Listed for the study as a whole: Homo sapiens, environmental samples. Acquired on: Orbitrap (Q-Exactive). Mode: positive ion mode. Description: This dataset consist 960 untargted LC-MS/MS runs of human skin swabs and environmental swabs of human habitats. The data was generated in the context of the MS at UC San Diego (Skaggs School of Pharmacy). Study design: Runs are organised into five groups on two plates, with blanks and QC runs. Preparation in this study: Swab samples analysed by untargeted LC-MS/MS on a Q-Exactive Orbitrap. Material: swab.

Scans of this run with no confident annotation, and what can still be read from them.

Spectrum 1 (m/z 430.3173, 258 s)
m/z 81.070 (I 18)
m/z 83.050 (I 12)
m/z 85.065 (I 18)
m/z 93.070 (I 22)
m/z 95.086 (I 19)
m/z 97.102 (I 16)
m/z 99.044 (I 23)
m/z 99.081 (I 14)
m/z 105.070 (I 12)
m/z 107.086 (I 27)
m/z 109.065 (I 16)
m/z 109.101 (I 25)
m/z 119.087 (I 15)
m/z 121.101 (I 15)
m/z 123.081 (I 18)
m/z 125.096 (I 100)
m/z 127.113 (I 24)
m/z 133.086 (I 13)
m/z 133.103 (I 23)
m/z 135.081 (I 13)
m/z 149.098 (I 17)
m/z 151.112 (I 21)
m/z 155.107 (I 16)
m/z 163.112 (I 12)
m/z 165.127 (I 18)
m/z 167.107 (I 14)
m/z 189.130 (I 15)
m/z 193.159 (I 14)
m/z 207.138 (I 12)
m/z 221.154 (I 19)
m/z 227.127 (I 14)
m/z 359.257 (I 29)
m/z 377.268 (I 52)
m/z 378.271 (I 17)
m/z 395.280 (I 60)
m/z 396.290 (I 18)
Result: C23H44NO6+; most likely C23H40O6 as [M+NH4]+. No structure assigned. A better scan would help confirm this. (p = 0.80).
Assigned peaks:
- 81.070: C6H9+
- 83.050: C5H7O+
- 85.065: C5H9O+
- 93.070: C7H9+
- 95.086: C7H11+
- 97.102: C7H13+
- 99.044: C5H7O2+
- 99.081: C6H11O+
- 105.070: C8H9+
- 107.086: C8H11+
- 109.065: C7H9O+
- 109.101: C8H13+
- 121.101: C9H13+
- 123.081: C8H11O+
- 125.096: C8H13O+
- 135.081: C9H11O+
- 151.112: C10H15O+
- 155.107: C9H15O2+
- 163.112: C11H15O+
- 165.127: C11H17O+
- 167.107: C10H15O2+
- 193.159: C13H21O+
- 207.138: C13H19O2+
- 221.154: C14H21O2+
- 227.127: C12H19O4+
- 359.257: C23H35O3+
- 377.268: C23H37O4+
- 395.280: C23H39O5+

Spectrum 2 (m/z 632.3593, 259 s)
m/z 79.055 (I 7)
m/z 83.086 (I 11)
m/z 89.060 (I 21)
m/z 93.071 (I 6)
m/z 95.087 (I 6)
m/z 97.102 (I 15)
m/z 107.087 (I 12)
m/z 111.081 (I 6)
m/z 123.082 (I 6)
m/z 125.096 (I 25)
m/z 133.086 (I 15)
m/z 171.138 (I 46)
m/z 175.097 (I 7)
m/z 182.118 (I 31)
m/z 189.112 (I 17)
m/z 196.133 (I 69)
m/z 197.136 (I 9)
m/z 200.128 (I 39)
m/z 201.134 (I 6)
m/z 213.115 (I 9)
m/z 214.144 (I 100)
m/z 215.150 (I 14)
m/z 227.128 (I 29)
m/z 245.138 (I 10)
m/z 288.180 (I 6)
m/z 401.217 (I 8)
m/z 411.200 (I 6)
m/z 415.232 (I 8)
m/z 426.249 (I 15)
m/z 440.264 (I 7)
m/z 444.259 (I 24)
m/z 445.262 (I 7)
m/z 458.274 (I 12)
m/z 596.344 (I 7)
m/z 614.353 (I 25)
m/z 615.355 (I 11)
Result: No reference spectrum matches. Formula: undetermined. Small ions: 133.086 C6H13O3+, 125.096 C8H13O+, 111.081 C7H11O+, 97.102 C7H13+, 89.060 C4H9O2+, 83.086 C6H11+, 79.055 C6H7+.

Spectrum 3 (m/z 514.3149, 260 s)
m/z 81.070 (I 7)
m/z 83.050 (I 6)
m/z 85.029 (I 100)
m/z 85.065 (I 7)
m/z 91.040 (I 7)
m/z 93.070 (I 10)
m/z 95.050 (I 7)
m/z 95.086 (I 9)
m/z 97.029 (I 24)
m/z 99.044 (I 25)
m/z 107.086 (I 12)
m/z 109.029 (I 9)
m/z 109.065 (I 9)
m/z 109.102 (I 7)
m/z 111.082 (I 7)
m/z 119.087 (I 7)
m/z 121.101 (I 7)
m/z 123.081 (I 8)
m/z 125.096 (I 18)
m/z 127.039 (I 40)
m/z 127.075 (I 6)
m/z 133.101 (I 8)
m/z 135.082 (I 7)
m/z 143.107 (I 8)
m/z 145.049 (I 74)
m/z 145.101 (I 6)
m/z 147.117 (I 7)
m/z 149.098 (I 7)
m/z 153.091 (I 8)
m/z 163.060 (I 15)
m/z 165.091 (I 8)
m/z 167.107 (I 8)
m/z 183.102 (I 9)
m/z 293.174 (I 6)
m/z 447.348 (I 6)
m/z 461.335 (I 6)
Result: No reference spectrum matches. Tentative formulas, best first: C30H44NO6+ (score 0.32, explains 100%). Small ions: 147.117 C11H15+, 145.101 C11H13+, 143.107 C8H15O2+, 133.101 C10H13+, 127.075 C7H11O2+, 127.039 C6H7O3+, 125.096 C8H13O+, 123.081 C8H11O+, 121.101 C9H13+, 109.102 C8H13+, 109.065 C7H9O+, 109.029 C6H5O2+, 107.086 C8H11+, 99.044 C5H7O2+, 97.029 C5H5O2+, 95.086 C7H11+, 95.050 C6H7O+, 93.070 C7H9+, 85.065 C5H9O+, 85.029 C4H5O2+, 81.070 C6H9+.

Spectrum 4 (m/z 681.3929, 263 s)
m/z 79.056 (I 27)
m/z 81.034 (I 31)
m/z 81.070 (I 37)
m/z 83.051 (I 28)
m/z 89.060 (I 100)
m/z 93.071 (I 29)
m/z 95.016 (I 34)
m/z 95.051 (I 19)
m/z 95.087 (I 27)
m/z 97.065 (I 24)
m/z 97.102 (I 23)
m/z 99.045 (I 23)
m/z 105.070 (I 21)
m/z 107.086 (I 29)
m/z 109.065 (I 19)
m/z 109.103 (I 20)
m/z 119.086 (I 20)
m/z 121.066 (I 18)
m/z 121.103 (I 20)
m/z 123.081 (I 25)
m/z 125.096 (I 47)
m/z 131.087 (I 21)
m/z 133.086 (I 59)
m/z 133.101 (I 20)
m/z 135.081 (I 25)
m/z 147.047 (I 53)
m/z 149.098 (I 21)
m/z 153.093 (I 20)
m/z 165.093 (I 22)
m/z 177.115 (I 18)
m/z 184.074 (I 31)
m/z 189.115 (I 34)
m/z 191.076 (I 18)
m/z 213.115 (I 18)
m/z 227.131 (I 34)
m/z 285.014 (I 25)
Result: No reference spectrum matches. Formula: undetermined. Small ions: 135.081 C9H11O+, 133.101 C10H13+, 133.086 C6H13O3+, 125.096 C8H13O+, 123.081 C8H11O+, 119.086 C9H11+, 109.065 C7H9O+, 107.086 C8H11+, 105.070 C8H9+, 99.045 C5H7O2+, 97.102 C7H13+, 97.065 C6H9O+, 89.060 C4H9O2+, 81.070 C6H9+, 81.034 C5H5O+.

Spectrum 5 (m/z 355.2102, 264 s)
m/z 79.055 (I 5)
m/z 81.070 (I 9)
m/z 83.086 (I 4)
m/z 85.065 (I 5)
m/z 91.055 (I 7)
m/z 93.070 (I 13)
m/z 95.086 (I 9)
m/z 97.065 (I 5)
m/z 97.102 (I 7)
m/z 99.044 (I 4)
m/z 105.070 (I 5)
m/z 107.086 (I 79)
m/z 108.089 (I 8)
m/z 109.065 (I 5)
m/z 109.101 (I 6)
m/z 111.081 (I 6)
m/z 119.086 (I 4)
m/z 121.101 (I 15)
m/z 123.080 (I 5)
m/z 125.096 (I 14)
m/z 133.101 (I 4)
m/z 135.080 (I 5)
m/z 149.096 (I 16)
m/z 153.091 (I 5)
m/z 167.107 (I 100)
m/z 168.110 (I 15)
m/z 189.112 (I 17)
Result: C19H31O6+; most likely C19H30O6 as [M+H]+. No structure assigned. (p = 0.86).
Assigned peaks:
- 79.055: C6H7+
- 81.070: C6H9+
- 83.086: C6H11+
- 85.065: C5H9O+
- 91.055: C7H7+
- 93.070: C7H9+
- 95.086: C7H11+
- 97.065: C6H9O+
- 97.102: C7H13+
- 99.044: C5H7O2+
- 105.070: C8H9+
- 107.086: C8H11+
- 109.065: C7H9O+
- 109.101: C8H13+
- 111.081: C7H11O+
- 119.086: C9H11+
- 121.101: C9H13+
- 123.080: C8H11O+
- 125.096: C8H13O+
- 133.101: C10H13+
- 135.080: C9H11O+
- 149.096: C10H13O+
- 153.091: C9H13O2+
- 167.107: C10H15O2+
- 189.112: C9H17O4+

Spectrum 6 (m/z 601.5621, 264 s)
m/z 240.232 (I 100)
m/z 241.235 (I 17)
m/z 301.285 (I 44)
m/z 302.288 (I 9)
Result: Tentative composition C34H73N4O4+. (p = 0.78).
Possible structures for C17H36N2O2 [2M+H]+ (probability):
- 30% lauramidopropyl dimethylamine oxide, CCCCCCCCCCCC(=O)NCCC[N+](C)(C)[O-]
- 70% not listed
Assigned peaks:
- 240.232: C15H30NO+
- 301.285: C17H37N2O2+

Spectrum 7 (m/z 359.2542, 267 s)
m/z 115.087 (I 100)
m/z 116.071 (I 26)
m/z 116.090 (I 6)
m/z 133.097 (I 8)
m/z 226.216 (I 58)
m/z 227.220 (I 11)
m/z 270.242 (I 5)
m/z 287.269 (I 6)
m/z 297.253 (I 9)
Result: Tentative composition C18H35N2O5+. Another ion of the same compound would help confirm this. (p = 0.50).
Assigned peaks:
- 115.087: C5H11N2O+
- 116.071: C5H10NO2+
- 133.097: C5H13N2O2+
- 226.216: C14H28NO+
- 270.242: C16H32NO2+
- 287.269: C16H35N2O2+
- 297.253: C17H33N2O2+

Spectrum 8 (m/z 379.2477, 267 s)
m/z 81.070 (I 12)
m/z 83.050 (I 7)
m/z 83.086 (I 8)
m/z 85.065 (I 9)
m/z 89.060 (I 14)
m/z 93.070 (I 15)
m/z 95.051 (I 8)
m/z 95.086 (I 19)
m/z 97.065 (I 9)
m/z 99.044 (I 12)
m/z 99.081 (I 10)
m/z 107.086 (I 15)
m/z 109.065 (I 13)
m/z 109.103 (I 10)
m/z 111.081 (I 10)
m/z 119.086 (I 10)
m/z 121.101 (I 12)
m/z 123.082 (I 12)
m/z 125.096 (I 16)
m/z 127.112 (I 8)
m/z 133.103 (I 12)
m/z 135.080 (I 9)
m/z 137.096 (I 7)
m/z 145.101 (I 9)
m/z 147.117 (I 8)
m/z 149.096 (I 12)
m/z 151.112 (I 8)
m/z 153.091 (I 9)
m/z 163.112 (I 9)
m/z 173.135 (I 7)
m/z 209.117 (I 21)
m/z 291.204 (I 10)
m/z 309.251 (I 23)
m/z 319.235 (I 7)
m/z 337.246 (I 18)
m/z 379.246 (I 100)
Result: Composition C22H35O5+; not identified further. (p = 0.98).
Assigned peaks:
- 81.070: C6H9+
- 83.050: C5H7O+
- 83.086: C6H11+
- 85.065: C5H9O+
- 93.070: C7H9+
- 95.086: C7H11+
- 97.065: C6H9O+
- 99.044: C5H7O2+
- 99.081: C6H11O+
- 107.086: C8H11+
- 109.065: C7H9O+
- 111.081: C7H11O+
- 119.086: C9H11+
- 121.101: C9H13+
- 125.096: C8H13O+
- 127.112: C8H15O+
- 135.080: C9H11O+
- 137.096: C9H13O+
- 145.101: C11H13+
- 147.117: C11H15+
- 149.096: C10H13O+
- 151.112: C10H15O+
- 153.091: C9H13O2+
- 163.112: C11H15O+
- 209.117: C12H17O3+
- 379.246: C22H35O5+ precursor

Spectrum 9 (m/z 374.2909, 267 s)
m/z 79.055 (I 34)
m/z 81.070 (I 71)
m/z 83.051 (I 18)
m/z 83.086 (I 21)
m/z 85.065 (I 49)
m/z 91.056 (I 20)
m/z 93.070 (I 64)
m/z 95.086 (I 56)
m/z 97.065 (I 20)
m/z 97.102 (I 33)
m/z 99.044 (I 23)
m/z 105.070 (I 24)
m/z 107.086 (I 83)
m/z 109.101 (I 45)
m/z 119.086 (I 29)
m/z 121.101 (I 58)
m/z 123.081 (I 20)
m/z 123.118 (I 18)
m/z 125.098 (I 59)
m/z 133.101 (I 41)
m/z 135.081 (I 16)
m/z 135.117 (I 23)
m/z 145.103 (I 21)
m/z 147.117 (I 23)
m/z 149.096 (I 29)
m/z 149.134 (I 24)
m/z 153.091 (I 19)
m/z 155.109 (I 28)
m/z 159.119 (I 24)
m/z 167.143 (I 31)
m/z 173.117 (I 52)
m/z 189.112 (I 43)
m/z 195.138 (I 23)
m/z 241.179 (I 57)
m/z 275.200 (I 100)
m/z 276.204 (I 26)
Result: C20H40NO5+; most likely C20H36O5 as [M+NH4]+. No structure assigned. (p = 0.84).
Assigned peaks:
- 79.055: C6H7+
- 81.070: C6H9+
- 83.086: C6H11+
- 85.065: C5H9O+
- 93.070: C7H9+
- 95.086: C7H11+
- 97.065: C6H9O+
- 97.102: C7H13+
- 99.044: C5H7O2+
- 105.070: C8H9+
- 107.086: C8H11+
- 109.101: C8H13+
- 119.086: C9H11+
- 121.101: C9H13+
- 123.081: C8H11O+
- 133.101: C10H13+
- 135.081: C9H11O+
- 135.117: C10H15+
- 147.117: C11H15+
- 149.096: C10H13O+
- 153.091: C9H13O2+
- 167.143: C11H19O+
- 173.117: C9H17O3+
- 189.112: C9H17O4+
- 195.138: C12H19O2+
- 241.179: C14H25O3+
- 275.200: C18H27O2+

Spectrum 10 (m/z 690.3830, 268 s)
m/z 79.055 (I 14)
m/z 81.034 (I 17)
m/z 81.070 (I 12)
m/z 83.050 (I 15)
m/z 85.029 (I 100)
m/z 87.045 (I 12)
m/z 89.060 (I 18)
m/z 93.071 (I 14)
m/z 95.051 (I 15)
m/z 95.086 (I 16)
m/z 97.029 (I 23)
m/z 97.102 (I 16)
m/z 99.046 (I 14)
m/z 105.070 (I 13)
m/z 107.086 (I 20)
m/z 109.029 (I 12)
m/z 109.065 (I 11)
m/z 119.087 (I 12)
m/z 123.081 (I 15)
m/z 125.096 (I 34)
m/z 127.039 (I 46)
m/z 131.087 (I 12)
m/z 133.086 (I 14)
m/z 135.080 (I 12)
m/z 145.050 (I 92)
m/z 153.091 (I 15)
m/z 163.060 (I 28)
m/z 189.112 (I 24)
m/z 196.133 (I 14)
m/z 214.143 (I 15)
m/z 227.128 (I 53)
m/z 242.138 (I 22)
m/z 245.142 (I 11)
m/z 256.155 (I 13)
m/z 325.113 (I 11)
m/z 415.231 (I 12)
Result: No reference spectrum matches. Tentative formulas, best first: C37H56NO11+ (score 0.10, explains 93%). Small ions: 135.080 C9H11O+, 133.086 C6H13O3+, 127.039 C6H7O3+, 125.096 C8H13O+, 123.081 C8H11O+, 109.065 C7H9O+, 109.029 C6H5O2+, 107.086 C8H11+, 105.070 C8H9+, 97.102 C7H13+, 97.029 C5H5O2+, 95.086 C7H11+, 89.060 C4H9O2+, 87.045 C4H7O2+, 85.029 C4H5O2+, 83.050 C5H7O+, 81.070 C6H9+, 81.034 C5H5O+, 79.055 C6H7+.

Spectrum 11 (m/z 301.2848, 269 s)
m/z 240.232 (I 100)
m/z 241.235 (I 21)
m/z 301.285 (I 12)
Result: [M+H]+ of C17H36N2O2; probably lauramidopropyl dimethylamine oxide, CCCCCCCCCCCC(=O)NCCC[N+](C)(C)[O-] or a near isomer. (p = 0.76).
Possible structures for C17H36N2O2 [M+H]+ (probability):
- 76% lauramidopropyl dimethylamine oxide, CCCCCCCCCCCC(=O)NCCC[N+](C)(C)[O-]
- 24% not listed
Assigned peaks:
- 240.232: C15H30NO+
- 301.285: C17H37N2O2+ precursor

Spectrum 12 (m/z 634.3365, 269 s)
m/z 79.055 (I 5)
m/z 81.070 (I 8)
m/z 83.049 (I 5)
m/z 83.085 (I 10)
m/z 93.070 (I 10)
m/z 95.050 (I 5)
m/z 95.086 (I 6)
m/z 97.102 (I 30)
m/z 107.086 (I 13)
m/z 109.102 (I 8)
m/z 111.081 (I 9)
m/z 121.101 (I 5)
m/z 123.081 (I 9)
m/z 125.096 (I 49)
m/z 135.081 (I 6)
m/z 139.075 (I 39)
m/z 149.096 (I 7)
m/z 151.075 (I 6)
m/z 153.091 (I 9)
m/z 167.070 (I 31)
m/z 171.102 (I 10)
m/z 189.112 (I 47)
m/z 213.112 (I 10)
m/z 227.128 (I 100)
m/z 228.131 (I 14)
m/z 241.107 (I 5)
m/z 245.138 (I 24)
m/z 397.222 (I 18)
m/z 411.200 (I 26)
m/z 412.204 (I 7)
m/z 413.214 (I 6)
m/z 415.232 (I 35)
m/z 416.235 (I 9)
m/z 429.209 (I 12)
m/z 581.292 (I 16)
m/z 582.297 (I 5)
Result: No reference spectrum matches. Formula: undetermined. Small ions: 171.102 C9H15O3+, 135.081 C9H11O+, 125.096 C8H13O+, 123.081 C8H11O+, 121.101 C9H13+, 111.081 C7H11O+, 109.102 C8H13+, 107.086 C8H11+, 97.102 C7H13+, 95.086 C7H11+, 93.070 C7H9+, 83.085 C6H11+, 81.070 C6H9+, 79.055 C6H7+.

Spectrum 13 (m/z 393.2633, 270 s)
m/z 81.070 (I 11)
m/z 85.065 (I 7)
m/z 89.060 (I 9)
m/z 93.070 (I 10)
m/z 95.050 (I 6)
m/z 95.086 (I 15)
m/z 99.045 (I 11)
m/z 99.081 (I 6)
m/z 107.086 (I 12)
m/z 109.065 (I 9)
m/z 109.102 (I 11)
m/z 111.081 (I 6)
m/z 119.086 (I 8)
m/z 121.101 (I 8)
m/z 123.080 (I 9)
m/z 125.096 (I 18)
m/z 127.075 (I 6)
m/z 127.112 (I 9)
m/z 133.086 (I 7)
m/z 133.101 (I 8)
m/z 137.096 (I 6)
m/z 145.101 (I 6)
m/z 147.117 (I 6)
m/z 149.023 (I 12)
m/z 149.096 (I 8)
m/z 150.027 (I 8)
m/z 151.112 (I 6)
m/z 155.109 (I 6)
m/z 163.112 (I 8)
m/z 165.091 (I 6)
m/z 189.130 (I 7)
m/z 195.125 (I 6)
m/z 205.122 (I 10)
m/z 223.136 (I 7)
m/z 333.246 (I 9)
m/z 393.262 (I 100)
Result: Tentative composition C23H37O5+. A better scan would help confirm this. (p = 0.74).
Assigned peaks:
- 81.070: C6H9+
- 85.065: C5H9O+
- 93.070: C7H9+
- 95.050: C6H7O+
- 95.086: C7H11+
- 99.045: C5H7O2+
- 99.081: C6H11O+
- 107.086: C8H11+
- 109.065: C7H9O+
- 109.102: C8H13+
- 111.081: C7H11O+
- 119.086: C9H11+
- 121.101: C9H13+
- 123.080: C8H11O+
- 125.096: C8H13O+
- 127.075: C7H11O2+
- 127.112: C8H15O+
- 133.101: C10H13+
- 137.096: C9H13O+
- 145.101: C11H13+
- 147.117: C11H15+
- 149.023: C8H5O3+
- 149.096: C10H13O+
- 151.112: C10H15O+
- 163.112: C11H15O+
- 165.091: C10H13O2+
- 205.122: C13H17O2+
- 393.262: C23H37O5+ precursor

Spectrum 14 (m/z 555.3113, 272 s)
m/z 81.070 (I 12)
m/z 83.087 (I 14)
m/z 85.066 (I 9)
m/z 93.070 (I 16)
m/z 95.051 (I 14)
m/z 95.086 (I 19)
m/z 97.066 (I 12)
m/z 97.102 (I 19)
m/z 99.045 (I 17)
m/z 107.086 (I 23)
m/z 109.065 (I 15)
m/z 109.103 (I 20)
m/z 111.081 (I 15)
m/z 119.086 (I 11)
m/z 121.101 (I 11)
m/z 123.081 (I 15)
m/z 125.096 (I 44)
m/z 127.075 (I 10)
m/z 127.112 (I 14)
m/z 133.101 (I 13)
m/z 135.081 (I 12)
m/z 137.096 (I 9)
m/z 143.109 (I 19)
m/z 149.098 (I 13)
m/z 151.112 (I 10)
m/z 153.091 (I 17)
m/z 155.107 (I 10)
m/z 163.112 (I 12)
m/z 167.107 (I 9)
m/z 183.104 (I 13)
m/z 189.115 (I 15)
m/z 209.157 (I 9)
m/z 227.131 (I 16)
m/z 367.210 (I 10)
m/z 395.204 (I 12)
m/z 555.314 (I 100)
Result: Tentative composition C27H48NaO10+.
Assigned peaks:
- 81.070: C6H9+
- 93.070: C7H9+
- 95.086: C7H11+
- 97.102: C7H13+
- 99.045: C5H7O2+
- 107.086: C8H11+
- 109.065: C7H9O+
- 111.081: C7H11O+
- 119.086: C9H11+
- 121.101: C9H13+
- 123.081: C8H11O+
- 125.096: C8H13O+
- 127.075: C7H11O2+
- 127.112: C8H15O+
- 133.101: C10H13+
- 135.081: C9H11O+
- 137.096: C9H13O+
- 151.112: C10H15O+
- 153.091: C9H13O2+
- 155.107: C9H15O2+
- 163.112: C11H15O+
- 167.107: C10H15O2+
- 367.210: C18H32NaO6+
- 395.204: C19H32NaO7+
- 555.314: C27H48NaO10+ precursor

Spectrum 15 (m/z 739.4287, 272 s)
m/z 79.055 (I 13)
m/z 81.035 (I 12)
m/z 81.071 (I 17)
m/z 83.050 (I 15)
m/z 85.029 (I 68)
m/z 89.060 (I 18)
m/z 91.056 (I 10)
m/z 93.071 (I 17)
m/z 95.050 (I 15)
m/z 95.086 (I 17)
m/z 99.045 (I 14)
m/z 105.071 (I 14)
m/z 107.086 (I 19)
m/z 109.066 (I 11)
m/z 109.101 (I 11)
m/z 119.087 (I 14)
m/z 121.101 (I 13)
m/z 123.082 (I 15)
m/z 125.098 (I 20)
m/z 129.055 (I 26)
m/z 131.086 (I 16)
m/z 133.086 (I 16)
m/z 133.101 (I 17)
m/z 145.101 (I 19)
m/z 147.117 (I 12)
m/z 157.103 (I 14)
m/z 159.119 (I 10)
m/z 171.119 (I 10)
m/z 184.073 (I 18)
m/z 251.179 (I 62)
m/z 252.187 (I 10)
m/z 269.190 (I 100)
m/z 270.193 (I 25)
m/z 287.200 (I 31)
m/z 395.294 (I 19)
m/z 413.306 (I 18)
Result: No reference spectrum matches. Tentative formulas, best first: C39H63O13+ (score 0.12, explains 86%). Small ions: 147.117 C11H15+, 145.101 C11H13+, 133.101 C10H13+, 133.086 C6H13O3+, 131.086 C10H11+, 129.055 C6H9O3+, 121.101 C9H13+, 109.101 C8H13+, 107.086 C8H11+, 99.045 C5H7O2+, 95.086 C7H11+, 95.050 C6H7O+, 89.060 C4H9O2+, 85.029 C4H5O2+, 83.050 C5H7O+, 81.071 C6H9+, 79.055 C6H7+.
